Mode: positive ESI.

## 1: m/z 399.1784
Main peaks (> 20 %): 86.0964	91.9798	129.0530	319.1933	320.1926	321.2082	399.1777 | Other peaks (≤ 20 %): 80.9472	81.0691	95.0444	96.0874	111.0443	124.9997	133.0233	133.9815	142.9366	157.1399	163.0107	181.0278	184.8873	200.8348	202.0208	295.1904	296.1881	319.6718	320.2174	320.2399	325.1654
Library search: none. Formula: undetermined. Small ions: 111.0443 C6H7O2+, 86.0964 C5H12N+, 81.0691 C6H9+. Commonly read as 86.0964 (leucine or isoleucine immonium), though other structures fit. Elutes at 22.7 min.

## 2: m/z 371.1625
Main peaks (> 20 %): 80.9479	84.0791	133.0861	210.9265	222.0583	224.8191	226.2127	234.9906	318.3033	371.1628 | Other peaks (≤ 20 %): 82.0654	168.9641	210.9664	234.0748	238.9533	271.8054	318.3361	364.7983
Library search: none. Formula: undetermined. Small ions: 133.0861 C6H13O3+, 82.0654 C5H8N+. Commonly read as 133.0861 (polyethylene glycol unit), though other structures fit. Elutes at 23.0 min.

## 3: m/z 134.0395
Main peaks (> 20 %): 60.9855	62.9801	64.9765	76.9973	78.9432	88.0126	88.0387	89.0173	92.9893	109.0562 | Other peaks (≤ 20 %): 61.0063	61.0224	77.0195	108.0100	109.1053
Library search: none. Formula: undetermined. Losses from the precursor: CH3NO to 89.0173. Elutes at 23.1 min.

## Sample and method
Species: Homo sapiens
Instrument: 6540 Q-TOF LC/MS
Sample: treatment: IL-12/IL-18 cytokines; time: 16 h; material: MAIT cells (CD161+ TCR Va7.2+), intracellular extract
Title: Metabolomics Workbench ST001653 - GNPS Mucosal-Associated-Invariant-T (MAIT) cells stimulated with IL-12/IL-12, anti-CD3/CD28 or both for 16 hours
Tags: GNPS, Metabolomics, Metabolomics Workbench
